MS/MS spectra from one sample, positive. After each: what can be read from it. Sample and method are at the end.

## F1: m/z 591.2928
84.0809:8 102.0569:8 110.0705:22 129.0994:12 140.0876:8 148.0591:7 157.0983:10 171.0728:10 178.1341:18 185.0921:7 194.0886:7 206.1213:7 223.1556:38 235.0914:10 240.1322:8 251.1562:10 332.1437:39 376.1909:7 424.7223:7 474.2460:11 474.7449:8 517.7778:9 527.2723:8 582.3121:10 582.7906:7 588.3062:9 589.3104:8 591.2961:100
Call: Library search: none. No confident formula. Precursor loses CH2O2 + H2O to 527.2723. Small ions: 84.0809 C5H10N+. Commonly read as 84.0809 (lysine or pipecolate immonium), though other structures fit. tR 1.3 min.

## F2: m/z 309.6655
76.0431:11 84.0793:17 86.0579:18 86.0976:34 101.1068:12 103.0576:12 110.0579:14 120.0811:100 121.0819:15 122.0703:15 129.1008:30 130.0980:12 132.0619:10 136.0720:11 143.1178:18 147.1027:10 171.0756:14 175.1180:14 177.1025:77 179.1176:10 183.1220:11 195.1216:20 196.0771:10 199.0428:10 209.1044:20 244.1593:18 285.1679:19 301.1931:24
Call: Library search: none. No confident formula. Small ions: 101.1068 C5H13N2+, 84.0793 C5H10N+. Commonly read as 84.0793 (lysine or pipecolate immonium), though other structures fit. tR 1.2 min.

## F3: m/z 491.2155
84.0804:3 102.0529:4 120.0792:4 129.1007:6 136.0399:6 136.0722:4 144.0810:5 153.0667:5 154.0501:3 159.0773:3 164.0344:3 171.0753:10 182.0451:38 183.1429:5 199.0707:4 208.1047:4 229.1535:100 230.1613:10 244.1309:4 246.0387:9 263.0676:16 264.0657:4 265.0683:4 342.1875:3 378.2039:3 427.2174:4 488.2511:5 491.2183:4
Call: Ion C20H35N4O8S+, likely [M+H]+ of C20H34N4O8S; structure open. Class: Polypeptides. tR 1.4 min.
Peak formulas, by exact mass: 491.2183: precursor; 229.1535: C11H21N2O3+; 182.0451: C8H8NO4+; 171.0753: C7H11N2O3+; 144.0810: C10H10N+; 136.0399: C7H6NO2+

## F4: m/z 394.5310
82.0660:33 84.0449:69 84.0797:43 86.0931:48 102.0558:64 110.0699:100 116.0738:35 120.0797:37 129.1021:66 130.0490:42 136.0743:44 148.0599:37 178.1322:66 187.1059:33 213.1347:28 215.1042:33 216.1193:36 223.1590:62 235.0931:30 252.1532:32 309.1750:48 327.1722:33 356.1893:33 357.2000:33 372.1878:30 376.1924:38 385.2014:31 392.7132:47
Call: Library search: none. No confident formula. Small ions: 130.0490 C5H8NO3+, 84.0797 C5H10N+, 84.0449 C4H6NO+, 82.0660 C5H8N+. Commonly read as 84.0797 (lysine or pipecolate immonium), 84.0449 (glutamate or glutamine fragment), though other structures fit. tR 1.2 min.

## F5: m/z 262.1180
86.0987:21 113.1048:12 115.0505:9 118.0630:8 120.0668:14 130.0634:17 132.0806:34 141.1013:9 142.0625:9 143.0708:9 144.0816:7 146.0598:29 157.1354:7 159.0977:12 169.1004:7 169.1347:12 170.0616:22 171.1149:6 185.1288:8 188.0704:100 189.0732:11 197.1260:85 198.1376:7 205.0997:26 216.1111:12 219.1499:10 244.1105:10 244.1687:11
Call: Composition C13H16N3O3+; not identified further. This scan alone may not settle the call. tR 1.3 min.

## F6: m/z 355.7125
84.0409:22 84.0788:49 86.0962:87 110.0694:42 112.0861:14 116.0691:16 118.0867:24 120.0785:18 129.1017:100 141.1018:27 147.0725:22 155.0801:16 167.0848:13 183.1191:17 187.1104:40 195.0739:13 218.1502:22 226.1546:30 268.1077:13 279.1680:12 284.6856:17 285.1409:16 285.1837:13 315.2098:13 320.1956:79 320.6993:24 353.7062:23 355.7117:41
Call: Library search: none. No confident formula. Small ions: 118.0867 C5H12NO2+, 116.0691 C5H10NO2+, 86.0962 C5H12N+. Commonly read as 86.0962 (leucine or isoleucine immonium), though other structures fit. tR 1.3 min.

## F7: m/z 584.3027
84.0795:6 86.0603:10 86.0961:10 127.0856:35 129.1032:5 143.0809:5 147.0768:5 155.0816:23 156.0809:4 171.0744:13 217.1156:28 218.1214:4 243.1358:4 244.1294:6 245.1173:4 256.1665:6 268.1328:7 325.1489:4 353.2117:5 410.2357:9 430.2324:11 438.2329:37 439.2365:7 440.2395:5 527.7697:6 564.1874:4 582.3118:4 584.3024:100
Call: Ion C25H42N7O9+, likely [M+H]+ of C25H41N7O9; structure open. This scan alone may not settle the call. tR 1.5 min.
Peak formulas, by exact mass: 584.3024: precursor; 438.2329: C20H32N5O6+; 430.2324: C23H32N3O5+; 268.1328: C17H18NO2+; 245.1173: C15H17O3+; 156.0809: C11H10N+; 155.0816: C7H11N2O2+; 147.0768: C5H11N2O3+; 143.0809: C6H11N2O2+; 127.0856: C6H11N2O+; 86.0961: C5H12N+; 86.0603: C4H8NO+; 84.0795: C5H10N+

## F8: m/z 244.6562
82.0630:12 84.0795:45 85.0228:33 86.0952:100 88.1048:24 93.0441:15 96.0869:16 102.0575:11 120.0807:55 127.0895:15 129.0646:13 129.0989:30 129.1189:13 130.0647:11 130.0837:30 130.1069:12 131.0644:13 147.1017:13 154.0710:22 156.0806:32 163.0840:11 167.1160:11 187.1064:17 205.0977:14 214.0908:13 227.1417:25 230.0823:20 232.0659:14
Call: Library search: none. No confident formula. tR 1.4 min.

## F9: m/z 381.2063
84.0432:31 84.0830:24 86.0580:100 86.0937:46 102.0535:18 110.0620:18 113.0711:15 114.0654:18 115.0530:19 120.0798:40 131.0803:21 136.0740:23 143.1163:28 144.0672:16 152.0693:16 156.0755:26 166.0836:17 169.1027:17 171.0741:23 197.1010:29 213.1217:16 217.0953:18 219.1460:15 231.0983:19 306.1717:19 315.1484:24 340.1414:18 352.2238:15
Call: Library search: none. No confident formula. Precursor loses C2H5NO2 to 306.1717. Small ions: 131.0803 C5H11N2O2+, 113.0711 C5H9N2O+, 102.0535 C4H8NO2+. tR 1.2 min.

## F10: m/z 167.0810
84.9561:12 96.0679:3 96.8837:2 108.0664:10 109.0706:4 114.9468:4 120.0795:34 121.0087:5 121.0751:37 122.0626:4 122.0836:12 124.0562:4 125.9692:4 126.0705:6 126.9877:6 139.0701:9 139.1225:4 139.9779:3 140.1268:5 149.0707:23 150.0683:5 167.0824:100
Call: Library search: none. Tentative formulas, best first: C8H11N2O2+ (score 0.88, explains 39%). If right, neutral C8H10N2O2, [M+H]+. Assuming C8H11N2O2+: main product ions: 149.0707 C8H9N2O+, 121.0751 C7H9N2+. Precursor loses H2O to 149.0707, CH2O2 to 121.0751. tR 1.4 min.

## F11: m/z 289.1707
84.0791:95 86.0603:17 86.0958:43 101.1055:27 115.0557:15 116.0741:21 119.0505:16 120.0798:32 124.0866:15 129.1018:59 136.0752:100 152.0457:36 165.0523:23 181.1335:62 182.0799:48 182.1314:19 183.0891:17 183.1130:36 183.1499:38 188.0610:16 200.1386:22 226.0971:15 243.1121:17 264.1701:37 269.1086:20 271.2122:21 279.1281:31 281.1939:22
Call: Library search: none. No confident formula. Small ions: 86.0958 C5H12N+, 86.0603 C4H8NO+. Commonly read as 86.0958 (leucine or isoleucine immonium), though other structures fit. tR 1.5 min.

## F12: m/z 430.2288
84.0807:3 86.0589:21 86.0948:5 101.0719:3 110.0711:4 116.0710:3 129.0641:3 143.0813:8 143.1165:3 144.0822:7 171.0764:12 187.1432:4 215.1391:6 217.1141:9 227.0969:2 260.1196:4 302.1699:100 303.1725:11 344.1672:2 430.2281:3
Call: Ion C18H32N5O7+, likely [M+H]+ of C18H31N5O7; structure open. Class: Carboxylic acids and derivatives. This scan alone may not settle the call. tR 1.4 min.
Peak formulas, by exact mass: 430.2281: precursor; 302.1699: C13H24N3O5+; 215.1391: C10H19N2O3+; 171.0764: C7H11N2O3+; 143.0813: C6H11N2O2+; 86.0589: C4H8NO+
Ranked candidates for C18H31N5O7 [M+H]+: CC(C)CC(NC(=O)CN)C(=O)N1CC(O)CC1C(=O)NCC(=O)NC(C)C(=O)O (in silico): 0.08; CCC(C)C(NC(=O)CN)C(=O)N1CC(O)CC1C(=O)NCC(=O)NC(C)C(=O)O (in silico): 0.03; something else: 0.89

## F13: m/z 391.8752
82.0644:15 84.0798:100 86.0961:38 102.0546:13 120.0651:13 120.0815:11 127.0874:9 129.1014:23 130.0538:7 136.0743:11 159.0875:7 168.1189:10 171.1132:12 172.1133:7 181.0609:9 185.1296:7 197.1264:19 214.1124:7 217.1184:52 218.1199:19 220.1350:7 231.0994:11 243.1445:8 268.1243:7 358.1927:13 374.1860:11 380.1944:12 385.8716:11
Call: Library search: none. No confident formula. Small ions: 102.0546 C4H8NO2+, 86.0961 C5H12N+, 84.0798 C5H10N+, 82.0644 C5H8N+. Commonly read as 86.0961 (leucine or isoleucine immonium), 84.0798 (lysine or pipecolate immonium), though other structures fit. tR 1.5 min.

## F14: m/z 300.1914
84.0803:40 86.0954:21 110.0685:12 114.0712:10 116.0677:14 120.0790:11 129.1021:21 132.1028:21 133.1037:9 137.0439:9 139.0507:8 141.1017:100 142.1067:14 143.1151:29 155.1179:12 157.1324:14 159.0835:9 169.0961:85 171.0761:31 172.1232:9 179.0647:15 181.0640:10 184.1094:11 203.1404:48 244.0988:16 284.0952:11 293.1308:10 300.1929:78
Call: Best ion formula, uncertain: C14H26N3O4+. Class: Carboxylic acids and derivatives. tR 1.5 min.
Peak formulas, by exact mass: 300.1929: precursor; 203.1404: C12H17N3+•; 171.0761: C7H11N2O3+; 169.0961: C8H13N2O2+; 157.1324: C8H17N2O+; 155.1179: C8H15N2O+; 141.1017: C7H13N2O+; 139.0507: C6H7N2O2+; 86.0954: C5H12N+; 84.0803: C5H10N+
Ranked candidates for C14H25N3O4 [M+H]+: Pro-Ala-Ile, CCC(C)C(NC(=O)C(C)NC(=O)C1CCCN1)C(=O)O: 0.20; something else: 0.80

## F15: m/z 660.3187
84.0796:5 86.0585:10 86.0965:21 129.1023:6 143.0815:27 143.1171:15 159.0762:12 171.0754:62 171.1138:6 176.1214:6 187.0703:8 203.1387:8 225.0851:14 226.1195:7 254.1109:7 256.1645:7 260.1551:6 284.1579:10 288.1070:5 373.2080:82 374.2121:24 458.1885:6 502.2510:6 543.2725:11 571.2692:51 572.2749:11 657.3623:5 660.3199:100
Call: Best ion formula, uncertain: C27H46N7O12+. tR 1.3 min.
Peak formulas, by exact mass: 660.3199: precursor; 571.2692: C24H39N6O10+ loss of C3H7NO2; 458.1885: C18H28N5O9+; 256.1645: C12H22N3O3+; 225.0851: C10H13N2O4+; 203.1387: C9H19N2O3+; 187.0703: C7H11N2O4+; 171.0754: C7H11N2O3+; 159.0762: C6H11N2O3+; 143.1171: C7H15N2O+; 143.0815: C6H11N2O2+; 86.0965: C5H12N+; 84.0796: C5H10N+

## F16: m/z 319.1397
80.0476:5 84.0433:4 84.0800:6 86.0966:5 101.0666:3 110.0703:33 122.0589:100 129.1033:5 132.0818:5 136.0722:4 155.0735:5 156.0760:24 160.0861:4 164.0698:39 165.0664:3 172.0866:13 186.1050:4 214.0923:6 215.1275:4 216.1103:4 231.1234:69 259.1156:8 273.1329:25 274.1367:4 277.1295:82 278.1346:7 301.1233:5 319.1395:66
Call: Ion C15H19N4O4+, likely [M+H]+ of C15H18N4O4; structure open. Class: Carboxylic acids and derivatives. tR 1.3 min.
Peak formulas, by exact mass: 319.1395: precursor; 277.1295: C13H17N4O3+ loss of C2H2O; 273.1329: C14H17N4O2+ loss of CH2O2; 231.1234: C12H15N4O+ loss of C3H4O3; 172.0866: C10H10N3+; 164.0698: C9H10NO2+; 156.0760: C6H10N3O2+; 122.0589: C7H8NO+; 110.0703: C5H8N3+; 86.0966: C5H12N+; 84.0800: C5H10N+; 84.0433: C4H6NO+
Ranked candidates for C15H18N4O4 [M+H]+: CC(=O)c1cccn1CCC(=O)NC(Cc1cnc[nH]1)C(=O)O (in silico): 0.17; something else: 0.83

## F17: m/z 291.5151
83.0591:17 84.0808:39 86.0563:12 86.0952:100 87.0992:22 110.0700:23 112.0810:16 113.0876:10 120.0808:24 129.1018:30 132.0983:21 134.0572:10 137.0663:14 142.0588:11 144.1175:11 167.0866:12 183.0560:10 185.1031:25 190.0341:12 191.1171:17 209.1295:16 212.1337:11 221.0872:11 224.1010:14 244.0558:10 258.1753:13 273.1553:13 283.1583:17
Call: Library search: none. No confident formula. Small ions: 86.0952 C5H12N+, 84.0808 C5H10N+. Commonly read as 86.0952 (leucine or isoleucine immonium), 84.0808 (lysine or pipecolate immonium), though other structures fit. tR 1.3 min.

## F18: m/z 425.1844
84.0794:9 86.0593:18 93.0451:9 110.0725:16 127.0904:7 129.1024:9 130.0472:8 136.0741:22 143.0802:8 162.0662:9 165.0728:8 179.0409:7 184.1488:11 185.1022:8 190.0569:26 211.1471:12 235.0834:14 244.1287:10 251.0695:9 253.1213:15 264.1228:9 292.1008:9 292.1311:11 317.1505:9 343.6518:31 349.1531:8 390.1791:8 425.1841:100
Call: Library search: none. No confident formula. Small ions: 86.0593 C4H8NO+, 84.0794 C5H10N+. Commonly read as 84.0794 (lysine or pipecolate immonium), though other structures fit. tR 1.3 min.

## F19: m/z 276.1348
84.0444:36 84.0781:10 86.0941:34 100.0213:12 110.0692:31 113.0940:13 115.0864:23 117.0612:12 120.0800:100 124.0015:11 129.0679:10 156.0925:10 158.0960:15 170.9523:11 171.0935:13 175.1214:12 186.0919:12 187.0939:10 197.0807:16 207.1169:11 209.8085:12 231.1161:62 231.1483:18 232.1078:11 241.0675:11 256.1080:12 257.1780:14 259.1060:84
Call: Best ion formula, uncertain: C14H18N3O3+. tR 1.2 min.
Peak formulas, by exact mass: 259.1060: C14H15N2O3+ loss of NH3; 232.1078: C12H14N3O2+ loss of C2H4O; 186.0919: C12H12NO+ loss of C2H6N2O2; 175.1214: C11H15N2+; 158.0960: C11H12N+; 156.0925: C12H12+•; 115.0864: C5H11N2O+; 84.0444: C4H6NO+

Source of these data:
Species named by the depositors: Homo sapiens
Acquired on: maXis
Material: culture supernatant
Method: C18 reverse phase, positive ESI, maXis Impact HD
Strain: Lactobacillus jensenii 269-3
Setting: aerobic
Extract: SPE, 100% methanol elution
Medium: reinforced clostridial medium
Study: HMP cultures full set
Keywords: bacteria, cultures, gut
Repository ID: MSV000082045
